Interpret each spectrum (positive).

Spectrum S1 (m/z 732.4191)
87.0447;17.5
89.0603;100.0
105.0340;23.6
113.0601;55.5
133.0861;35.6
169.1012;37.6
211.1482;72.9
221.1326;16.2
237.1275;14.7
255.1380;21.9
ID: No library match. Formula: undetermined. By mass alone: 113.0601 C6H9O2+, 89.0603 C4H9O2+, 87.0447 C4H7O2+. Often a marker: 89.0603 (polyethylene glycol unit); isomers are possible. Eluted at 10.6 min.

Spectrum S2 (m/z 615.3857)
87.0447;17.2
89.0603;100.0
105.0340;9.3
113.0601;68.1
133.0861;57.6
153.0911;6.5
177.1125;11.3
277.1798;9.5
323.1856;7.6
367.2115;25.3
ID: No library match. Formula: undetermined. By mass alone: 113.0601 C6H9O2+, 89.0603 C4H9O2+, 87.0447 C4H7O2+. Often a marker: 89.0603 (polyethylene glycol unit); isomers are possible. Eluted at 10.6 min.

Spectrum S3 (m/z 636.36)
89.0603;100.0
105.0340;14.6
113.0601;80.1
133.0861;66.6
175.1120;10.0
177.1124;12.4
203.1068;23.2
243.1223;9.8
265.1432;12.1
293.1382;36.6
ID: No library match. Formula: undetermined. By mass alone: 113.0601 C6H9O2+, 89.0603 C4H9O2+. Often a marker: 89.0603 (polyethylene glycol unit); isomers are possible. Eluted at 10.6 min.

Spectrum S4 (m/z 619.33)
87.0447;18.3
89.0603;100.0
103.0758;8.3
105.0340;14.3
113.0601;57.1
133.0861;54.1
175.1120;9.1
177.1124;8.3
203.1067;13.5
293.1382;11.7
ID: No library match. Formula: undetermined. By mass alone: 113.0601 C6H9O2+, 103.0758 C5H11O2+, 89.0603 C4H9O2+, 87.0447 C4H7O2+. Often a marker: 89.0603 (polyethylene glycol unit); isomers are possible. Eluted at 10.6 min.

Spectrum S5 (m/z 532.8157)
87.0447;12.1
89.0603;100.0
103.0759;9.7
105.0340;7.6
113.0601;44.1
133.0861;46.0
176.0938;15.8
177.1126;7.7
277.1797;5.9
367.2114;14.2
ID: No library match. Formula: undetermined. By mass alone: 113.0601 C6H9O2+, 103.0759 C5H11O2+, 89.0603 C4H9O2+, 87.0447 C4H7O2+. Often a marker: 89.0603 (polyethylene glycol unit); isomers are possible. Eluted at 10.6 min.

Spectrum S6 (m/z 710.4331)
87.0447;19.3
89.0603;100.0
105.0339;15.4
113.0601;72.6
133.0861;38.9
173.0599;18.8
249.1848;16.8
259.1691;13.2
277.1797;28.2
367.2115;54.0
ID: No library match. Formula: undetermined. By mass alone: 113.0601 C6H9O2+, 89.0603 C4H9O2+, 87.0447 C4H7O2+. Often a marker: 89.0603 (polyethylene glycol unit); isomers are possible. Eluted at 10.6 min.

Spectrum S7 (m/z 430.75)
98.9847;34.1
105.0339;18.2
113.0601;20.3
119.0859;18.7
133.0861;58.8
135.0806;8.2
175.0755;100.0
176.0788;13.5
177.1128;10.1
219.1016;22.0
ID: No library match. Formula: undetermined. By mass alone: 119.0859 C9H11+, 113.0601 C6H9O2+. Eluted at 10.6 min.

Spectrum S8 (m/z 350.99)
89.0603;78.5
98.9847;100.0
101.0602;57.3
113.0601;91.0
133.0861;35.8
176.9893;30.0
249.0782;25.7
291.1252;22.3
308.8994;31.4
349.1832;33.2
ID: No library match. Formula: undetermined. By mass alone: 113.0601 C6H9O2+, 101.0602 C5H9O2+, 89.0603 C4H9O2+. Often a marker: 89.0603 (polyethylene glycol unit); isomers are possible. Eluted at 10.6 min.

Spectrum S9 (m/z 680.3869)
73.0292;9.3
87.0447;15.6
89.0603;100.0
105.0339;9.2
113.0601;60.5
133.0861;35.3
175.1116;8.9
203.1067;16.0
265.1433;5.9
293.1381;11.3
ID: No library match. Formula: undetermined. By mass alone: 113.0601 C6H9O2+, 89.0603 C4H9O2+, 87.0447 C4H7O2+, 73.0292 C3H5O2+. Often a marker: 89.0603 (polyethylene glycol unit); isomers are possible. Eluted at 10.6 min.

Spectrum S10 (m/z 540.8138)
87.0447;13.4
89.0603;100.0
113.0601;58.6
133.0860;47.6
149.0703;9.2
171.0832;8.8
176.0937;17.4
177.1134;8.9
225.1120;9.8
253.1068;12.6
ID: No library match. Formula: undetermined. By mass alone: 113.0601 C6H9O2+, 89.0603 C4H9O2+, 87.0447 C4H7O2+. Often a marker: 89.0603 (polyethylene glycol unit); isomers are possible. Eluted at 10.6 min.

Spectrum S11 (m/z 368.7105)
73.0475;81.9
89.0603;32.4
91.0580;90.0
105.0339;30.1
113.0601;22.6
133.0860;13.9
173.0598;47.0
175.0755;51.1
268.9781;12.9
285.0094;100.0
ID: Reads as siloxane background ion. Eluted at 10.6 min.

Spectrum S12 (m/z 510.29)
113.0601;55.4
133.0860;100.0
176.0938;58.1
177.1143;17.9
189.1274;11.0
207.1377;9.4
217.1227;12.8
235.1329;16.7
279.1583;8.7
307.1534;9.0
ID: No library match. Formula: undetermined. By mass alone: 113.0601 C6H9O2+. Eluted at 10.6 min.

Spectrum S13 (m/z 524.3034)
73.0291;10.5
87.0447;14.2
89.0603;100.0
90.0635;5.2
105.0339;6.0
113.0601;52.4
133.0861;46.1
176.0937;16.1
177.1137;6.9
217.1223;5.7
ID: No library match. Formula: undetermined. By mass alone: 113.0601 C6H9O2+, 89.0603 C4H9O2+, 87.0447 C4H7O2+, 73.0291 C3H5O2+. Often a marker: 89.0603 (polyethylene glycol unit); isomers are possible. Eluted at 10.6 min.

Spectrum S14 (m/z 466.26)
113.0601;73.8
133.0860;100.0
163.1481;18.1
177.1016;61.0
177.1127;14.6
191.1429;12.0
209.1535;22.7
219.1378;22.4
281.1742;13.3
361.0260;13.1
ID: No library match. Formula: undetermined. By mass alone: 113.0601 C6H9O2+. Eluted at 10.6 min.

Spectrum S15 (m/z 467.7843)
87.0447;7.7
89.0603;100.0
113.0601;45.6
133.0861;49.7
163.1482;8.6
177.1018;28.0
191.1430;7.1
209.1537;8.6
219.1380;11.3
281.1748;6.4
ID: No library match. Formula: undetermined. By mass alone: 113.0601 C6H9O2+, 89.0603 C4H9O2+, 87.0447 C4H7O2+. Often a marker: 89.0603 (polyethylene glycol unit); isomers are possible. Eluted at 10.6 min.

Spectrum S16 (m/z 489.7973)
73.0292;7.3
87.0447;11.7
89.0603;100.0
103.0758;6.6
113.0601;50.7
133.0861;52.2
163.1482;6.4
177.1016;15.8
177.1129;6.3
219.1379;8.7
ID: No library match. Formula: undetermined. By mass alone: 113.0601 C6H9O2+, 103.0758 C5H11O2+, 89.0603 C4H9O2+, 87.0447 C4H7O2+, 73.0292 C3H5O2+. Often a marker: 89.0603 (polyethylene glycol unit); isomers are possible. Eluted at 10.6 min.

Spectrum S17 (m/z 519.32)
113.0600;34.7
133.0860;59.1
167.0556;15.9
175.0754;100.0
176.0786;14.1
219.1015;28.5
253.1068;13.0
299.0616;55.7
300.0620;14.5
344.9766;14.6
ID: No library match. Formula: undetermined. By mass alone: 113.0600 C6H9O2+. Eluted at 10.6 min.

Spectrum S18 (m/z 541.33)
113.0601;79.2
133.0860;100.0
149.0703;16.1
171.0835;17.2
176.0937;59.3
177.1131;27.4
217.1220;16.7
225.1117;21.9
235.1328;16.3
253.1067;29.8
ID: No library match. Formula: undetermined. By mass alone: 113.0601 C6H9O2+. Eluted at 10.6 min.

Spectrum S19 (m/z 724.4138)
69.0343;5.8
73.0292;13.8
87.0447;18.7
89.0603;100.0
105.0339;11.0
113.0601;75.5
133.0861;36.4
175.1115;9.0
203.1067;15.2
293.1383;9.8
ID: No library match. Formula: undetermined. By mass alone: 113.0601 C6H9O2+, 89.0603 C4H9O2+, 87.0447 C4H7O2+, 73.0292 C3H5O2+, 69.0343 C4H5O+. Often a marker: 89.0603 (polyethylene glycol unit); isomers are possible. Eluted at 10.7 min.

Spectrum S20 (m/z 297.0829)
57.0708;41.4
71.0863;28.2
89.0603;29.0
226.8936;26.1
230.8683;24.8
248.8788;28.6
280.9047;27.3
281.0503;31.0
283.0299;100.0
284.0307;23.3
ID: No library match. Formula: undetermined. By mass alone: 89.0603 C4H9O2+, 71.0863 C5H11+. Often a marker: 89.0603 (polyethylene glycol unit); isomers are possible. Eluted at 10.7 min.

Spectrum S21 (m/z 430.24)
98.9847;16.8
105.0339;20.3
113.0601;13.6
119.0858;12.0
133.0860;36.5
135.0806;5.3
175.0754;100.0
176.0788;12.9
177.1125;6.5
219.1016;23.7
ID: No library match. Formula: undetermined. By mass alone: 119.0858 C9H11+, 113.0601 C6H9O2+. Eluted at 10.7 min.

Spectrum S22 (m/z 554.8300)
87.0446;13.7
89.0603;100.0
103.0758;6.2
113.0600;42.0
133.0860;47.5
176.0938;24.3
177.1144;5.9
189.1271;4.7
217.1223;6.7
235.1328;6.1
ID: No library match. Formula: undetermined. By mass alone: 113.0600 C6H9O2+, 103.0758 C5H11O2+, 89.0603 C4H9O2+, 87.0446 C4H7O2+. Often a marker: 89.0603 (polyethylene glycol unit); isomers are possible. Eluted at 10.7 min.

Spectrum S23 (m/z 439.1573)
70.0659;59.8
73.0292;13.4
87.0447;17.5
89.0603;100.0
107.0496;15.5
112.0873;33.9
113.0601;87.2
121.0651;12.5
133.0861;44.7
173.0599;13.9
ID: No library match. Formula: undetermined. By mass alone: 121.0651 C8H9O+, 113.0601 C6H9O2+, 112.0873 C5H10N3+, 107.0496 C7H7O+, 89.0603 C4H9O2+, 87.0447 C4H7O2+, 73.0292 C3H5O2+, 70.0659 C4H8N+. Often a marker: 89.0603 (polyethylene glycol unit), 70.0659 (proline immonium); isomers are possible. Eluted at 10.7 min.

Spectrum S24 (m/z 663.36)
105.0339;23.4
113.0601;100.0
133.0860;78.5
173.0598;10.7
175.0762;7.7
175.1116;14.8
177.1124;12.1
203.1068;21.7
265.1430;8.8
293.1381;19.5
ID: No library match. Formula: undetermined. By mass alone: 113.0601 C6H9O2+. Eluted at 10.7 min.

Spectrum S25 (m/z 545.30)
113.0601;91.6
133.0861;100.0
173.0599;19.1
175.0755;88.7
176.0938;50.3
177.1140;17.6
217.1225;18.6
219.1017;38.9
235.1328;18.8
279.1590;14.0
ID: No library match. Formula: undetermined. By mass alone: 113.0601 C6H9O2+. Eluted at 10.7 min.

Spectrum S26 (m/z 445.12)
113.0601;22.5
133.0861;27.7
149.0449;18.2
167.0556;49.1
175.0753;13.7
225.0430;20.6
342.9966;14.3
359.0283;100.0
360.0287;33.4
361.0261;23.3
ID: Reads as siloxane background ion. Eluted at 10.7 min.

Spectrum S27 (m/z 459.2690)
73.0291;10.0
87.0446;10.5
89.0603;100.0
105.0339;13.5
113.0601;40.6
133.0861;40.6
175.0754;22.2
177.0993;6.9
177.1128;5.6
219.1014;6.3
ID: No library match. Formula: undetermined. By mass alone: 113.0601 C6H9O2+, 89.0603 C4H9O2+, 87.0446 C4H7O2+, 73.0291 C3H5O2+. Often a marker: 89.0603 (polyethylene glycol unit); isomers are possible. Eluted at 10.7 min.

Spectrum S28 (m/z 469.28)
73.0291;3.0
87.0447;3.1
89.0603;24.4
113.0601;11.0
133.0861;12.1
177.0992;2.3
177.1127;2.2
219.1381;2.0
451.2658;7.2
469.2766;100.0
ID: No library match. Formula: undetermined. By mass alone: 113.0601 C6H9O2+, 89.0603 C4H9O2+, 87.0447 C4H7O2+, 73.0291 C3H5O2+. Often a marker: 89.0603 (polyethylene glycol unit); isomers are possible. Eluted at 10.7 min.

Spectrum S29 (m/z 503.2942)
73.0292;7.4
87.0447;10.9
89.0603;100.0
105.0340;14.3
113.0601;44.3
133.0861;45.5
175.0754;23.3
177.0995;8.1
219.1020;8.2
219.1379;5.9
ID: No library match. Formula: undetermined. By mass alone: 113.0601 C6H9O2+, 89.0603 C4H9O2+, 87.0447 C4H7O2+, 73.0292 C3H5O2+. Often a marker: 89.0603 (polyethylene glycol unit); isomers are possible. Eluted at 10.7 min.

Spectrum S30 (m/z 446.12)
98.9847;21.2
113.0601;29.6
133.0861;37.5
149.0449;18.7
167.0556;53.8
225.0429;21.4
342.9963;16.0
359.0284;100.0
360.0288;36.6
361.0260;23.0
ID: Reads as siloxane background ion. Eluted at 10.7 min.

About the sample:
Source: Theonella swinhoei
Acquired on: Q Exactive
Study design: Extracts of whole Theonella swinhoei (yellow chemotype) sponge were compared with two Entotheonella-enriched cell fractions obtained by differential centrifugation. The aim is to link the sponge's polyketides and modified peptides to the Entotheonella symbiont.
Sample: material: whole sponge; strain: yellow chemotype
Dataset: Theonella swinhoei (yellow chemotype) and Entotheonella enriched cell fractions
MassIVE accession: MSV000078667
